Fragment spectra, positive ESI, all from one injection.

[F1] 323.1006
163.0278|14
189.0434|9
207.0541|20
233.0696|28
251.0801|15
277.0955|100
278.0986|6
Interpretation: Reads as metal adduct ion. RT = 0.6 min

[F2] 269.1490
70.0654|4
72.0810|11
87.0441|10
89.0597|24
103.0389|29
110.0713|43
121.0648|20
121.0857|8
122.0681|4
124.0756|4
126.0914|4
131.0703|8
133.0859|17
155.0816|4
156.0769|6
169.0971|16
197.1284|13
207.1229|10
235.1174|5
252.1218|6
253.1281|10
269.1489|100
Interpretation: Ion formula probably C13H21N2O4+. This ion alone may not settle the call. RT = 0.5 min.
Peak assignments: 269.1489 C13H21N2O4+ (precursor); 252.1218 C13H18NO4+ (NH3 lost); 197.1284 C10H17N2O2+ (C3H4O2 lost); 169.0971 C8H13N2O2+; 155.0816 C7H11N2O2+; 131.0703 C6H11O3+; 126.0914 C7H12NO+; 124.0756 C7H10NO+; 121.0857 C5H13O3+; 121.0648 C8H9O+; 103.0389 C4H7O3+; 89.0597 C4H9O2+; 87.0441 C4H7O2+; 72.0810 C4H10N+; 70.0654 C4H8N+

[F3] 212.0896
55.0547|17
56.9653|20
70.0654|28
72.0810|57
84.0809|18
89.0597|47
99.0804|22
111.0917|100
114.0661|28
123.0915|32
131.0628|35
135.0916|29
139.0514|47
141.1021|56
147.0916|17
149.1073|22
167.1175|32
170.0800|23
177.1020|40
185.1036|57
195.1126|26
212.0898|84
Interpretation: Ion formula probably C8H15NNaO4+. A better scan would help confirm this. RT = 0.6 min

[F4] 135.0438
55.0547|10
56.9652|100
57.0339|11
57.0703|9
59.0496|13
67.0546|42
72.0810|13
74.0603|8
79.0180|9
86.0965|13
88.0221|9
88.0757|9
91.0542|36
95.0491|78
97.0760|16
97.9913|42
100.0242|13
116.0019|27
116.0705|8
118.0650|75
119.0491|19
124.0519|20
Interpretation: Losses from the precursor: CO2 to 91.0542. Small ions: 95.0491 C6H7O+, 91.0542 C7H7+, 88.0757 C4H10NO+, 79.0180 C5H3O+, 74.0603 C3H8NO+, 72.0810 C4H10N+, 67.0546 C5H7+, 59.0496 C3H7O+, 57.0703 C4H9+, 57.0339 C3H5O+, 55.0547 C4H7+. No formula scored well. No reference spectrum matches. RT = 0.5 min

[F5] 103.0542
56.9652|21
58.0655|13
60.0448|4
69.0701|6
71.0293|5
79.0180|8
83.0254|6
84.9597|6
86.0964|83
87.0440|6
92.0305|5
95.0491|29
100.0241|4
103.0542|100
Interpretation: No formula scored well. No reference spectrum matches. RT = 0.5 min

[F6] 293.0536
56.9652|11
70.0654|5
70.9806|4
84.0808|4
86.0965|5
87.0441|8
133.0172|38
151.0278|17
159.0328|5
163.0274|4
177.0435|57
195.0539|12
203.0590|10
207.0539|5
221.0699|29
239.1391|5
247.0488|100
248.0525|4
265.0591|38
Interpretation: Probably not a sample metabolite as such: calcium adduct ion, CaC9H17O8+. RT = 0.5 min

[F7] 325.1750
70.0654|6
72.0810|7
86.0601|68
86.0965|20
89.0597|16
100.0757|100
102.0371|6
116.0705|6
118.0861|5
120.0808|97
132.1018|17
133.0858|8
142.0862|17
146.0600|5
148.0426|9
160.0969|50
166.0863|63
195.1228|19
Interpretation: C16H25N2O5+; most likely C16H24N2O5 as [M+H]+. No structure assigned. A better scan would help confirm this. RT = 0.5 min.
Peak assignments: 195.1228 C8H19O5+; 166.0863 C9H12NO2+; 160.0969 C7H14NO3+; 146.0600 C9H8NO+; 142.0862 C7H12NO2+; 132.1018 C6H14NO2+; 120.0808 C8H10N+; 118.0861 C5H12NO2+; 116.0705 C5H10NO2+; 100.0757 C5H10NO+; 89.0597 C4H9O2+; 86.0965 C5H12N+; 86.0601 C4H8NO+; 72.0810 C4H10N+; 70.0654 C4H8N+

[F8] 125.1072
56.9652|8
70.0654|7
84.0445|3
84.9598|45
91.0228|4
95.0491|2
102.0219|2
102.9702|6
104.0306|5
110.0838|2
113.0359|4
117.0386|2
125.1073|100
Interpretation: Ion formula probably C7H13N2+. RT = 0.5 min

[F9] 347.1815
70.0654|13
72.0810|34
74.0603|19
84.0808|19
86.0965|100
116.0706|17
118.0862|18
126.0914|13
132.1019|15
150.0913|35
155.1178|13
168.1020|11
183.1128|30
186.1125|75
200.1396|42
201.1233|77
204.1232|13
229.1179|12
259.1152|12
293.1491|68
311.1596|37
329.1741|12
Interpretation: C15H27N2O7+; most likely C15H26N2O7 as [M+H]+. No structure assigned. A better scan would help confirm this. RT = 0.6 min.
Peak assignments: 311.1596 C15H23N2O5+ (2 H2O lost); 293.1491 C15H21N2O4+ (3 H2O lost); 229.1179 C10H17N2O4+; 204.1232 C9H18NO4+; 201.1233 C9H17N2O3+; 186.1125 C9H16NO3+; 183.1128 C9H15N2O2+; 168.1020 C9H14NO2+; 155.1178 C8H15N2O+; 150.0913 C9H12NO+; 132.1019 C6H14NO2+; 126.0914 C7H12NO+; 118.0862 C5H12NO2+; 116.0706 C5H10NO2+; 86.0965 C5H12N+; 84.0808 C5H10N+; 74.0603 C3H8NO+; 72.0810 C4H10N+; 70.0654 C4H8N+

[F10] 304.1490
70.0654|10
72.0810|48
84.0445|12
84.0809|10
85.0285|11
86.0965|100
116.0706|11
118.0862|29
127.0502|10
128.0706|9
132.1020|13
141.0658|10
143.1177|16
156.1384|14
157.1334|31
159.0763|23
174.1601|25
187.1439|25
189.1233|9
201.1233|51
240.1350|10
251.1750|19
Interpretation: C12H22N3O6+; most likely C12H21N3O6 as [M+H]+. No structure assigned. A better scan would help confirm this. RT = 0.5 min.
Peak assignments: 240.1350 C11H18N3O3+ (CH2O2 + H2O lost); 201.1233 C9H17N2O3+; 189.1233 C8H17N2O3+; 187.1439 C9H19N2O2+; 174.1601 C8H20N3O+; 159.0763 C6H11N2O3+; 157.1334 C8H17N2O+; 156.1384 C9H18NO+; 143.1177 C7H15N2O+; 141.0658 C6H9N2O2+; 132.1020 C6H14NO2+; 128.0706 C6H10NO2+; 127.0502 C5H7N2O2+; 118.0862 C5H12NO2+; 116.0706 C5H10NO2+; 86.0965 C5H12N+; 85.0285 C4H5O2+; 84.0809 C5H10N+; 84.0445 C4H6NO+; 72.0810 C4H10N+; 70.0654 C4H8N+

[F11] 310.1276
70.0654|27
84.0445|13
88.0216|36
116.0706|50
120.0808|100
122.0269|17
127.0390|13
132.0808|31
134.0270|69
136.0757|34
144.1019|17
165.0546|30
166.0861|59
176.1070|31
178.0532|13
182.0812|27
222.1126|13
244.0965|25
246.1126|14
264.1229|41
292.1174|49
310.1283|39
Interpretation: Ion formula probably C15H20NO6+. RT = 0.5 min.
Peak assignments: 310.1283 C15H20NO6+ (precursor); 292.1174 C15H18NO5+ (H2O lost); 264.1229 C14H18NO4+ (CH2O2 lost); 246.1126 C14H16NO3+ (CH2O2 + H2O lost); 244.0965 C14H14NO3+ (CH6O3 lost); 222.1126 C12H16NO3+ (C3H4O3 lost); 182.0812 C9H12NO3+; 176.1070 C11H14NO+; 166.0861 C9H12NO2+; 165.0546 C9H9O3+; 144.1019 C7H14NO2+; 136.0757 C8H10NO+; 132.0808 C9H10N+; 127.0390 C6H7O3+; 120.0808 C8H10N+; 116.0706 C5H10NO2+; 84.0445 C4H6NO+; 70.0654 C4H8N+

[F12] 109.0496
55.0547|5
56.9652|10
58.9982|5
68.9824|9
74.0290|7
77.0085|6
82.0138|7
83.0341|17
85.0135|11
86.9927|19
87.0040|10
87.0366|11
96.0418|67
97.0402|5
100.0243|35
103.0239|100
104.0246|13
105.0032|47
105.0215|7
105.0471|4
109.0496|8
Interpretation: Probably not a sample metabolite as such: magnesium adduct ion, MgC5H9O+. RT = 0.5 min

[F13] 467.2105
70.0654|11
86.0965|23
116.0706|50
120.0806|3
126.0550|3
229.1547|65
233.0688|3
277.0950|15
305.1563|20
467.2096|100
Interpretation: Small ions: 116.0706 C5H10NO2+, 86.0965 C5H12N+, 70.0654 C4H8N+. No formula scored well. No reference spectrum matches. RT = 0.6 min

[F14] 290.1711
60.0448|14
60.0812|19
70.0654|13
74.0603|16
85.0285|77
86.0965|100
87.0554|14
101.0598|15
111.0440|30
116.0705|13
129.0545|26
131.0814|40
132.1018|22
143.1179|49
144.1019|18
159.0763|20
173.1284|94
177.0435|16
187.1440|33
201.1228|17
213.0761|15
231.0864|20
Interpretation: C12H24N3O5+; most likely C12H23N3O5 as [M+H]+. No structure assigned. A better scan would help confirm this. RT = 0.6 min.
Peak assignments: 201.1228 C9H17N2O3+ (C3H7NO2 lost); 187.1440 C9H19N2O2+; 173.1284 C8H17N2O2+; 159.0763 C6H11N2O3+; 144.1019 C7H14NO2+; 143.1179 C7H15N2O+; 132.1018 C6H14NO2+; 131.0814 C5H11N2O2+; 129.0545 C6H9O3+; 116.0705 C5H10NO2+; 111.0440 C6H7O2+; 101.0598 C5H9O2+; 87.0554 C3H7N2O+; 86.0965 C5H12N+; 85.0285 C4H5O2+; 74.0603 C3H8NO+; 70.0654 C4H8N+; 60.0812 C3H10N+; 60.0448 C2H6NO+

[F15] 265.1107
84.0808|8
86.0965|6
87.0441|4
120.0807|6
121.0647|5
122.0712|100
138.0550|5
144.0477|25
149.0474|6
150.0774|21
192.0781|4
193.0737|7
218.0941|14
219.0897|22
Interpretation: Ion formula probably C12H17N4OS+. Class: Diazines. RT = 0.5 min.
Peak assignments: 144.0477 C6H10NOS+; 122.0712 C6H8N3+; 121.0647 C8H9O+; 120.0807 C8H10N+; 86.0965 C5H12N+; 84.0808 C5H10N+

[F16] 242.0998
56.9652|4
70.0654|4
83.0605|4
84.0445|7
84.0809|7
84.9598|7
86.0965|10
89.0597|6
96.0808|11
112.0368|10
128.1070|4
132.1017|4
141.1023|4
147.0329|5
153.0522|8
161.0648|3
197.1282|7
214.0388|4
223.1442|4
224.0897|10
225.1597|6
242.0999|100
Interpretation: Likely pantothenic acid, CC(C)(CO)C(O)C(=O)NCCC(=O)O (C9H17NO5, [M+Na]+). A better scan would help confirm this. RT = 0.5 min.
Peak assignments: 242.0999 C9H17NNaO5+ (precursor); 224.0897 C9H15NNaO4+ (H2O lost); 153.0522 C6H10NaO3+ (C3H7NO2 lost); 132.1017 C6H14NO2+; 128.1070 C7H14NO+; 112.0368 C3H7NNaO2+; 96.0808 C6H10N+; 89.0597 C4H9O2+; 86.0965 C5H12N+; 84.0809 C5H10N+; 84.0445 C4H6NO+; 70.0654 C4H8N+
Chance of each structure for C9H17NO5 [M+Na]+: pantothenic acid, CC(C)(CO)C(O)C(=O)NCCC(=O)O, p=0.73; CC(C)(CO)C(O)C(=O)OCCC(N)=O, p=0.05; 3-[(2,4-dihydroxy-4-methylpentanoyl)amino]propanoic acid, CC(C)(O)CC(O)C(=O)NCCC(=O)O, p=0.04; none of these, p=0.18

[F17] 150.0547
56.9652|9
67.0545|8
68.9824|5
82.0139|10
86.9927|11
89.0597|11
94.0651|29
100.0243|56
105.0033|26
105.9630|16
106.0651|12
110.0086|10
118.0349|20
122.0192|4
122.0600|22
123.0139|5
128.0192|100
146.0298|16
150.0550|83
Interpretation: Ion formula probably C8H8NO2+. Much of the strong signal is not assigned to this ion. RT = 0.6 min

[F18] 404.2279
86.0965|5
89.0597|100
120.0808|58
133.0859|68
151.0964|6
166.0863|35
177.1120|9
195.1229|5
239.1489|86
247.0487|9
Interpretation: Candidate ion formulas, none certain: C19H34NO8+ (81% of fragment height). Assuming C19H34NO8+: peaks explained: 239.1489 C10H23O6+, 195.1229 C8H19O5+, 177.1120 C8H17O4+, 166.0863 C9H12NO2+, 151.0964 C6H15O4+, 89.0597 C4H9O2+. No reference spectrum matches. RT = 0.5 min

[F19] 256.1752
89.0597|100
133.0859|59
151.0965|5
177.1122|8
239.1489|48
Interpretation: [M+NH4]+ of C10H22O6; probably pentaethylene glycol, OCCOCCOCCOCCOCCO or a near isomer. Class: Organooxygen compounds. RT = 0.6 min.
Peak assignments: 239.1489 C10H23O6+ (NH3 lost); 177.1122 C8H17O4+ (C2H9NO2 lost); 151.0965 C6H15O4+; 89.0597 C4H9O2+
Chance of each structure for C10H22O6 [M+NH4]+: pentaethylene glycol, OCCOCCOCCOCCOCCO, p=0.46; none of these, p=0.54

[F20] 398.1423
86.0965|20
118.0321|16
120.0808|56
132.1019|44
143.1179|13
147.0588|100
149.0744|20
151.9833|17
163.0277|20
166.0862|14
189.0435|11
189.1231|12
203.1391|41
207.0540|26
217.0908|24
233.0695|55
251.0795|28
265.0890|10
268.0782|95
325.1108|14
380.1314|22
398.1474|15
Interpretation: Ion formula probably C18H24NO9+. A better scan would help confirm this. RT = 0.5 min

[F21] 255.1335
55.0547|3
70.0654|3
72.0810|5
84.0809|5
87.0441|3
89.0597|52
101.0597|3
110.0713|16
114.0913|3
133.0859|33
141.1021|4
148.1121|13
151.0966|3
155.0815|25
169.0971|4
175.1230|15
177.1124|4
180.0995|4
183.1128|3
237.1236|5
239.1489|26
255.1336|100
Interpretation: C12H19N2O4+; most likely C12H18N2O4 as [M+H]+. No structure assigned. RT = 0.5 min.
Peak assignments: 255.1336 C12H19N2O4+ (precursor); 237.1236 C12H17N2O3+ (H2O lost); 183.1128 C9H15N2O2+ (C3H4O2 lost); 177.1124 C8H17O4+ (C4H2N2 lost); 175.1230 C11H15N2+ (CH4O4 lost); 169.0971 C8H13N2O2+ (C4H6O2 lost); 155.0815 C7H11N2O2+; 151.0966 C6H15O4+; 148.1121 C10H14N+; 141.1021 C7H13N2O+; 114.0913 C6H12NO+; 101.0597 C5H9O2+; 89.0597 C4H9O2+; 87.0441 C4H7O2+; 84.0809 C5H10N+; 72.0810 C4H10N+; 70.0654 C4H8N+; 55.0547 C4H7+

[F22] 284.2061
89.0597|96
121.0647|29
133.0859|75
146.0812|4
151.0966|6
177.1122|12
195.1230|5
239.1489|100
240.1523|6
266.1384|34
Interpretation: [M+NH4]+ of C12H26O6; best candidate, uncertain: 3,6,9,12,15-Pentaoxaheptadecan-1-ol, CCOCCOCCOCCOCCOCCO. Class: Organooxygen compounds. RT = 0.6 min.
Peak assignments: 239.1489 C10H23O6+ (C2H7N lost); 195.1230 C8H19O5+ (C4H11NO lost); 151.0966 C6H15O4+; 121.0647 C8H9O+; 89.0597 C4H9O2+
Chance of each structure for C12H26O6 [M+NH4]+: 3,6,9,12,15-Pentaoxaheptadecan-1-ol, CCOCCOCCOCCOCCOCCO, p=0.53; none of these, p=0.47

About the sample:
Species: Homo sapiens
Mass spectrometer: Q Exactive
Study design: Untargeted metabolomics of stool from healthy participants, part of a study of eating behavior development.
Run details: extract: ethanol-water (9:1); clinical group: healthy; method: C18 RP-UHPLC, Q Exactive, positive mode; material: stool
Dataset: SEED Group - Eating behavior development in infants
Tags: Metabolomics
